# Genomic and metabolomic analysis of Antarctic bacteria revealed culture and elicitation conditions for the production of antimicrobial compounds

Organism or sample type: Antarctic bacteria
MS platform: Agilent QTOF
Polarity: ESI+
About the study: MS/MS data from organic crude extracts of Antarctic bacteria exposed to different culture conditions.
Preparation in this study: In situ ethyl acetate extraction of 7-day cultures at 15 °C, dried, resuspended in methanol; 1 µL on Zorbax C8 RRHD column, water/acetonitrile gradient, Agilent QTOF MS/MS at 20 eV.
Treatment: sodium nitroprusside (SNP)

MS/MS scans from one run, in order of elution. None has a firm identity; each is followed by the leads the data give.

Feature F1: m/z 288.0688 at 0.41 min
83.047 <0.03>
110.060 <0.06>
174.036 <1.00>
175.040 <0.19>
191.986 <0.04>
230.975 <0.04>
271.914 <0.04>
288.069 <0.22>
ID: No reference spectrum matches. Formula candidates: C15H14NO3S+ (67% of fragment height). If right, neutral C15H13NO3S, [M+H]+. If C15H14NO3S+: assigned ions: 174.036 C10H8NS+, 110.060 C6H8NO+.

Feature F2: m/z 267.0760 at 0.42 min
122.077 <0.11>
152.062 <0.09>
153.058 <0.15> C5H13O3S+
153.988 <0.28>
176.056 <0.12>
177.055 <0.13>
193.988 <0.21> C6H5NNaO3S+ (loss of C4H11N)
196.169 <0.14>
203.077 <1.00> C9H12N2NaO2+ (loss of CH4OS)
206.970 <0.08>
207.063 <0.15>
207.104 <0.09>
208.131 <0.09>
211.140 <0.08>
213.063 <0.23>
224.115 <0.22>
232.090 <0.08>
267.075 <0.59> precursor
ID: Tentative composition C10H16N2NaO3S+. This scan alone may not settle the call.
Candidates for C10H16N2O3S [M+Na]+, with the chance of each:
- Cyclo(L-Pro-OMet), C[S+]([O-])CCC1NC(=O)C2CCCN2C1=O 0.26
- other 0.74

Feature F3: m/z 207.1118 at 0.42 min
55.931 <0.07>
57.037 <0.06>
78.030 <0.10>
79.054 <0.16> C6H7+
110.057 <0.09>
120.075 <0.07>
147.092 <0.18> C9H11N2+ (loss of C2H4O2)
163.118 <0.11>
164.067 <0.11>
166.934 <0.07>
175.083 <0.29>
176.095 <1.00>
177.095 <0.36>
179.112 <0.11>
190.050 <0.07>
191.110 <0.07>
192.113 <0.09>
207.113 <0.65> precursor
ID: Tentative composition C11H15N2O2+.
